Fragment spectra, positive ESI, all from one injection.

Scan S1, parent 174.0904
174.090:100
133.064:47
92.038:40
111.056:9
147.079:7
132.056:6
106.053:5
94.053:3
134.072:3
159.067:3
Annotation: Precursor loses HCN to 147.079. Small ions: 159.067 C8H7N4+, 134.072 C7H8N3+, 132.056 C7H6N3+. No confident formula. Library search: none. Eluted at 10.8 min.

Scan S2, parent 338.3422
338.342:100 (C22H44NO+ precursor)
97.102:73 (C7H13+)
83.086:63 (C6H11+)
321.315:53
81.071:47 (C6H9+)
95.086:43 (C7H11+)
135.117:39 (C10H15+)
303.305:35
109.102:35 (C8H13+)
111.117:31 (C8H15+)
Annotation: Ion C22H44NO+, likely [M+H]+ of C22H43NO; structure open. Likely class: Fatty Acyls. Eluted at 10.6 min.

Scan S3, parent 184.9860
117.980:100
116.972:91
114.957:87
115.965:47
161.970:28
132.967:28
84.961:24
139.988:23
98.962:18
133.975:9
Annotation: Reads as inorganic or metal-containing ion. Eluted at 6.3 min.

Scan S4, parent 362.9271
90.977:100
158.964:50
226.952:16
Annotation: Likely salt cluster ion: C5H5O10Na6+. Eluted at 9.8 min.

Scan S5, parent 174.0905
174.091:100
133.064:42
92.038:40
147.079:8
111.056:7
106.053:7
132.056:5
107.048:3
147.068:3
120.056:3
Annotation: Precursor loses HCN to 147.079. Small ions: 132.056 C7H6N3+, 120.056 C6H6N3+. No confident formula. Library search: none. Eluted at 10.7 min.

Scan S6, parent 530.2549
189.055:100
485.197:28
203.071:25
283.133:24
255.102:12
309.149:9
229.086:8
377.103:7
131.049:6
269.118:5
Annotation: Precursor loses C2H7N to 485.197. Formula candidates: C32H36NO6+ (score 0.73, explains 93%). Under C32H36NO6+: main product ions: 485.197 C30H29O6+, 377.103 C22H17O6+, 309.149 C20H21O3+, 283.133 C18H19O3+, 269.118 C17H17O3+, 255.102 C16H15O3+, 229.086 C14H13O3+, 203.071 C12H11O3+, 189.055 C11H9O3+, 131.049 C9H7O+. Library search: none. Eluted at 6.8 min.

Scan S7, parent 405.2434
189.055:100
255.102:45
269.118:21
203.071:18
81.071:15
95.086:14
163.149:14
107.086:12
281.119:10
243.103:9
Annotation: Formula candidates: C27H33O3+ (score 0.87, explains 87%). Under C27H33O3+: main product ions: 281.119 C18H17O3+, 269.118 C17H17O3+, 255.102 C16H15O3+, 243.103 C15H15O3+, 203.071 C12H11O3+, 189.055 C11H9O3+, 163.149 C12H19+, 107.086 C8H11+, 95.086 C7H11+, 81.071 C6H9+. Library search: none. Eluted at 9.1 min.

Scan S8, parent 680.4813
495.267:100 (C30H40O4P+)
439.204:58 (C26H32O4P+)
551.330:56 (C34H48O4P+)
607.392:48
663.455:32 (C42H64O4P+ loss of NH3)
383.141:31 (C22H24O4P+)
327.078:15
439.264:4
438.877:3
Annotation: [M+NH4]+ of C42H63O4P, probably Tris(2,4-di-tert-butylphenyl)phosphate, CC(C)(C)c1ccc(OP(=O)(Oc2ccc(C(C)(C)C)cc2C(C)(C)C)Oc2ccc(C(C)(C)C)cc2C(C)(C)C)c(C(C)(C)C)c1. Likely class: Organic phosphoric acids and derivatives. Eluted at 10.4 min.
Ranked candidates for C42H63O4P [M+NH4]+: Tris(2,4-di-tert-butylphenyl)phosphate, CC(C)(C)c1ccc(OP(=O)(Oc2ccc(C(C)(C)C)cc2C(C)(C)C)Oc2ccc(C(C)(C)C)cc2C(C)(C)C)c(C(C)(C)C)c1, p=0.84 | other, p=0.16

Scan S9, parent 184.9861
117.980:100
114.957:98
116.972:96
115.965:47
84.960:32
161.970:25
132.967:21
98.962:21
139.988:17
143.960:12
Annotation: Reads as inorganic or metal-containing ion. Eluted at 6.2 min.

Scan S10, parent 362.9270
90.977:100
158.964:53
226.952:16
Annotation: Likely salt cluster ion: C5H5O10Na6+. Eluted at 10.1 min.

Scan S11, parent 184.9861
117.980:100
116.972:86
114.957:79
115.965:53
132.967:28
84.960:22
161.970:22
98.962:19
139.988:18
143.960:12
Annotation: Reads as inorganic or metal-containing ion. Eluted at 6.6 min.

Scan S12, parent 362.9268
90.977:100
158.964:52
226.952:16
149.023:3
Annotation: Likely salt cluster ion: C5H5O10Na6+. Eluted at 9.8 min.

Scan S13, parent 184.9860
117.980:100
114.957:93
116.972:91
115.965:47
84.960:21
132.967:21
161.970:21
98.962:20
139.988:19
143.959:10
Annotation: Reads as inorganic or metal-containing ion. Eluted at 6.3 min.

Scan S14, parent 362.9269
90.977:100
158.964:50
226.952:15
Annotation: Likely salt cluster ion: C5H5O10Na6+. Eluted at 10.2 min.

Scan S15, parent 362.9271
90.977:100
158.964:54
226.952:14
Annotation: Likely salt cluster ion: C5H5O10Na6+. Eluted at 9.2 min.

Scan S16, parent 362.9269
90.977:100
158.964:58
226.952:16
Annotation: Likely salt cluster ion: C5H5O10Na6+. Eluted at 9.3 min.

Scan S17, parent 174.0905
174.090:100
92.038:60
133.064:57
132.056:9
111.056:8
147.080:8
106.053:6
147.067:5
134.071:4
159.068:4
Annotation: Precursor loses HCN to 147.080. Small ions: 159.068 C8H7N4+, 147.067 C7H7N4+, 132.056 C7H6N3+. No confident formula. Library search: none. Eluted at 10.6 min.

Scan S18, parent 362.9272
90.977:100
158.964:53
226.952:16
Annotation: Likely salt cluster ion: C5H5O10Na6+. Eluted at 9.4 min.

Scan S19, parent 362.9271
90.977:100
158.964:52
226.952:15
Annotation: Likely salt cluster ion: C5H5O10Na6+. Eluted at 9.9 min.

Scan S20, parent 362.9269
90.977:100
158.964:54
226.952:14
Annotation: Likely salt cluster ion: C5H5O10Na6+. Eluted at 10.0 min.

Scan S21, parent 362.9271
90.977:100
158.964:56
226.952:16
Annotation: Likely salt cluster ion: C5H5O10Na6+. Eluted at 8.9 min.

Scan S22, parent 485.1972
189.055:100 (C11H9O3+)
203.071:22 (C12H11O3+)
283.133:15
131.049:10 (C9H7O+)
255.102:9 (C16H15O3+)
377.104:5 (C22H17O6+)
159.044:5 (C10H7O2+)
229.086:5 (C14H13O3+)
269.117:4
485.200:4 (C30H29O6+ precursor)
Annotation: Ion C30H29O6+, likely [M+H]+ of C30H28O6; structure open. Likely class: Coumarins and derivatives. Eluted at 6.7 min.
Ranked candidates for C30H28O6 [M+H]+: Thamnosin, COc1cc2oc(=O)ccc2cc1C=CC1(C)CCC(C)=CC1c1cc2ccc(=O)oc2cc1OC, p=0.07 | C=C(C)C1C(c2c(OC)ccc3ccc(=O)oc23)C=C(C)CC1c1c(OC)ccc2ccc(=O)oc12, p=0.04 | COc1ccc2ccc(=O)oc2c1C=CC1(C)CCC(C)=CC1c1c(OC)ccc2ccc(=O)oc12, p=0.04 | other, p=0.85

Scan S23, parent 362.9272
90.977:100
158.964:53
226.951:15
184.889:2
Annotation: Likely salt cluster ion: C5H5O10Na6+. Eluted at 9.0 min.

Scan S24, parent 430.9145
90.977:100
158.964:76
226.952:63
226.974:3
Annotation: Likely salt cluster ion: C6H6O12Na7+. Eluted at 8.8 min.

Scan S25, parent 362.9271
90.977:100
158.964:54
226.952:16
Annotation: Likely salt cluster ion: C5H5O10Na6+. Eluted at 9.1 min.

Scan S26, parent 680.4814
495.267:100 (C30H40O4P+)
439.204:61 (C26H32O4P+)
607.392:59 (C38H56O4P+ loss of C4H11N)
551.330:57 (C34H48O4P+)
383.142:39 (C22H24O4P+)
663.454:32 (C42H64O4P+ loss of NH3)
327.079:16 (C18H16O4P+)
251.048:2
Annotation: [M+NH4]+ of C42H63O4P, probably Tris(2,4-di-tert-butylphenyl)phosphate, CC(C)(C)c1ccc(OP(=O)(Oc2ccc(C(C)(C)C)cc2C(C)(C)C)Oc2ccc(C(C)(C)C)cc2C(C)(C)C)c(C(C)(C)C)c1. Likely class: Organic phosphoric acids and derivatives. Eluted at 10.6 min.
Ranked candidates for C42H63O4P [M+NH4]+: Tris(2,4-di-tert-butylphenyl)phosphate, CC(C)(C)c1ccc(OP(=O)(Oc2ccc(C(C)(C)C)cc2C(C)(C)C)Oc2ccc(C(C)(C)C)cc2C(C)(C)C)c(C(C)(C)C)c1, p=0.84 | other, p=0.16

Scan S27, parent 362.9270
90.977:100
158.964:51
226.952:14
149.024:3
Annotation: Likely salt cluster ion: C5H5O10Na6+. Eluted at 9.7 min.

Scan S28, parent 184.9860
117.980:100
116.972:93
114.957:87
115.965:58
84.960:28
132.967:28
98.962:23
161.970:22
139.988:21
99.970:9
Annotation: Reads as inorganic or metal-containing ion. Eluted at 6.4 min.

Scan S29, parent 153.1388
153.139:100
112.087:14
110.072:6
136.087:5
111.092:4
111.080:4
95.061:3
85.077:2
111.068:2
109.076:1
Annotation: Composition C9H17N2+; not identified further. This scan alone may not settle the call. Eluted at 10.5 min.

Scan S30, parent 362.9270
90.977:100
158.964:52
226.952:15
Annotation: Likely salt cluster ion: C5H5O10Na6+. Eluted at 9.5 min.

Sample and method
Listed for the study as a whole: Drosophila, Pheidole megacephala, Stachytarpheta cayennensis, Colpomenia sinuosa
Instrument: Q Exactive
This injection: method: C18 reverse phase, positive mode, Q Exactive; latitude and longitude as deposited: 21.62 N, 158.02 W; extract: methanol-water (7:3)
Data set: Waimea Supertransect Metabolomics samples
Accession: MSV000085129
